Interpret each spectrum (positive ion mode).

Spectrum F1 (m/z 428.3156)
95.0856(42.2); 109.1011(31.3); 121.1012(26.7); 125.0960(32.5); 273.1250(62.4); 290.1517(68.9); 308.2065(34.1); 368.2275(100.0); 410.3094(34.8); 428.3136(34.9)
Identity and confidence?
Ion formula C27H42NO3+; adduct and structure open. A better scan would help confirm this. RT = 400 s.
Fragment ions: m/z 95.0856 C7H11+; m/z 109.1011 C8H13+; m/z 125.0960 C8H13O+; m/z 428.3136 C27H42NO3+ (precursor)

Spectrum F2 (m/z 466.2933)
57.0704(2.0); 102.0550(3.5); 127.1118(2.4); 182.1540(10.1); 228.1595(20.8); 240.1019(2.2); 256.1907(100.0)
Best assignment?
Tentative formulas, best first: C29H40NO4+ (score 0.22, explains 100%). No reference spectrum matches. RT = 404 s

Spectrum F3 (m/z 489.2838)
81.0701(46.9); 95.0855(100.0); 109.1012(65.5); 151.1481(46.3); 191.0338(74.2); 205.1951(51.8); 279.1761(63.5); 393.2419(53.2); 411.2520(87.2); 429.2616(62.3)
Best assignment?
Best ion formula, uncertain: C28H41O7+. RT = 405 s.
Fragment ions: m/z 81.0701 C6H9+; m/z 95.0855 C7H11+; m/z 109.1012 C8H13+; m/z 151.1481 C11H19+; m/z 191.0338 C10H7O4+; m/z 205.1951 C15H25+; m/z 393.2419 C26H33O3+ (C2H8O4 lost); m/z 411.2520 C26H35O4+ (C2H6O3 lost); m/z 429.2616 C26H37O5+ (C2H4O2 lost)

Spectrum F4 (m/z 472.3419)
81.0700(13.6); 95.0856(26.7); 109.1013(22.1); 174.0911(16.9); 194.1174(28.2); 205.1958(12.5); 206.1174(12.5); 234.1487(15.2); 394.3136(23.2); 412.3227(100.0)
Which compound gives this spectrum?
Ion formula C29H46NO4+; adduct and structure open. RT = 406 s.
Fragment ions: m/z 81.0700 C6H9+; m/z 95.0856 C7H11+; m/z 109.1013 C8H13+; m/z 174.0911 C11H12NO+; m/z 194.1174 C11H16NO2+; m/z 205.1958 C15H25+; m/z 206.1174 C12H16NO2+; m/z 234.1487 C14H20NO2+

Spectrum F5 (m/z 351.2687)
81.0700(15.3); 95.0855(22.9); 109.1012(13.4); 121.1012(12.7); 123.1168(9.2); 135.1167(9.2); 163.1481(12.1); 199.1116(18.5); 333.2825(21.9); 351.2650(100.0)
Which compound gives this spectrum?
Low-mass fragments fit 163.1481 C12H19+, 109.1012 C8H13+, 95.0855 C7H11+, 81.0700 C6H9+. No confident formula. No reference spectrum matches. RT = 406 s

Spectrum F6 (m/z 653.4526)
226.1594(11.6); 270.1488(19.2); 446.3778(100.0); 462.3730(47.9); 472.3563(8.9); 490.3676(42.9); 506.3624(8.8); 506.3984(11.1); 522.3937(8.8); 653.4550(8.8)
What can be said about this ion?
Tentative formulas, best first: C39H61N2O6+ (score 0.35, explains 100%). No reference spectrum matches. RT = 412 s

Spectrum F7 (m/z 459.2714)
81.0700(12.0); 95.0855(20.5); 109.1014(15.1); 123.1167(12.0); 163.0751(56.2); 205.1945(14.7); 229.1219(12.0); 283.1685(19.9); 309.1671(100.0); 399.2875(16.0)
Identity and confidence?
Low-mass fragments fit 109.1014 C8H13+, 95.0855 C7H11+, 81.0700 C6H9+. No confident formula. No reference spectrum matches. RT = 417 s

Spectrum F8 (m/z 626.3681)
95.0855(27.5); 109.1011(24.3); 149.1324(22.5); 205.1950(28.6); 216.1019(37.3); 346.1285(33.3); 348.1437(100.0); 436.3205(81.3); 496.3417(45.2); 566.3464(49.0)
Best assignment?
Mass differences fit C2H4O2 to 566.3464. Tentative formulas, best first: C36H52NO8+ (score 0.72, explains 97%). Assuming C36H52NO8+: fragment formulas: 566.3464 C34H48NO6+, 496.3417 C31H46NO4+, 436.3205 C29H42NO2+, 348.1437 C18H22NO6+, 346.1285 C18H20NO6+, 216.1019 C13H14NO2+, 205.1950 C15H25+, 149.1324 C11H17+, 109.1011 C8H13+, 95.0855 C7H11+. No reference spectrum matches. RT = 418 s

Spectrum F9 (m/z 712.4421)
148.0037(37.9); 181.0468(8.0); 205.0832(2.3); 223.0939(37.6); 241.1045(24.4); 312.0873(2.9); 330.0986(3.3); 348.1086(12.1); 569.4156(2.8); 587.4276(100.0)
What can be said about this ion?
Tentative formulas, best first: C36H67NNaO9S+ (score 0.14, explains 98%). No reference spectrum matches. RT = 422 s

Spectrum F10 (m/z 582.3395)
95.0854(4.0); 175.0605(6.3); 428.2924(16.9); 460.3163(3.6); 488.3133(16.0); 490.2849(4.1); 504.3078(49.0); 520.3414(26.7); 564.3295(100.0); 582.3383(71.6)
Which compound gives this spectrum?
Mass differences fit H2O to 564.3295. Tentative formulas, best first: C32H49NNaO7+ (score 0.90, explains 86%). If right, neutral C32H49NO7, [M+Na]+. Assuming C32H49NNaO7+: assigned ions: 564.3295 C32H47NNaO6+, 520.3414 C31H47NNaO4+, 504.3078 C30H43NNaO4+, 488.3133 C30H43NNaO3+, 428.2924 C28H39NNaO+, 175.0605 C7H11O5+. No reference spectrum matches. RT = 436 s

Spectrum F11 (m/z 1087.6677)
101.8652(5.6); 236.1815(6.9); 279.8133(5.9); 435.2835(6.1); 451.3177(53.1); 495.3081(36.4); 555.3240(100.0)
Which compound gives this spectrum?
Ion formula C62H96NaO14+; adduct and structure open. Much of the strong signal is not assigned to this ion. RT = 449 s

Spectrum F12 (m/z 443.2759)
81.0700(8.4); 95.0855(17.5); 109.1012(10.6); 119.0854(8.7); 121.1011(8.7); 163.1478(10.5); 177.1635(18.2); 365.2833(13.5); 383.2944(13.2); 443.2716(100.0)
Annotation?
Low-mass fragments fit 163.1478 C12H19+, 119.0854 C9H11+, 109.1012 C8H13+, 95.0855 C7H11+, 81.0700 C6H9+. No confident formula. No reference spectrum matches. RT = 452 s

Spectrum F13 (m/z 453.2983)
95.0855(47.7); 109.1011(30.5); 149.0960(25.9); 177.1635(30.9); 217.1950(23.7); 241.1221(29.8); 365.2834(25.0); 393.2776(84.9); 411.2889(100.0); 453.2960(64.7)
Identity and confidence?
Best ion formula, uncertain: C27H42NaO4+. This ion alone may not settle the call. RT = 453 s.
Fragment ions: m/z 95.0855 C7H11+; m/z 109.1011 C8H13+; m/z 149.0960 C10H13O+; m/z 177.1635 C13H21+; m/z 217.1950 C16H25+; m/z 241.1221 C16H17O2+; m/z 365.2834 C26H37O+ (CH5NaO3 lost); m/z 411.2889 C27H39O3+ (H3NaO lost); m/z 453.2960 C27H42NaO4+ (precursor)

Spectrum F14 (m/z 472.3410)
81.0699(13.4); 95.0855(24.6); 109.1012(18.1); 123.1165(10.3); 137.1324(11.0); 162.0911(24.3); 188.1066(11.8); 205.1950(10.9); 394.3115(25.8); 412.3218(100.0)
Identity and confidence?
Tentative formulas, best first: C29H46NO4+ (score 0.84, explains 100%). Assuming C29H46NO4+: main product ions: 412.3218 C27H42NO2+, 394.3115 C27H40NO+, 205.1950 C15H25+, 188.1066 C12H14NO+, 162.0911 C10H12NO+, 137.1324 C10H17+, 109.1012 C8H13+, 95.0855 C7H11+, 81.0699 C6H9+. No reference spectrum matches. RT = 454 s

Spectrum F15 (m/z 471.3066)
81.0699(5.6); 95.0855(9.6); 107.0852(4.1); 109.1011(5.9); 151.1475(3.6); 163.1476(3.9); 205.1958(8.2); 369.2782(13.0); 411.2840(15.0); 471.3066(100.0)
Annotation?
Low-mass fragments fit 163.1476 C12H19+, 151.1475 C11H19+, 109.1011 C8H13+, 107.0852 C8H11+, 95.0855 C7H11+, 81.0699 C6H9+. No confident formula. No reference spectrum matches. RT = 455 s

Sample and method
Source given for the study: environmental samples
Instrument: Q Exactive
Method: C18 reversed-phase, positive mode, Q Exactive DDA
Study: Earth Microbiome Project - EMP500 - Metabolomics v2 - Q-Exactive
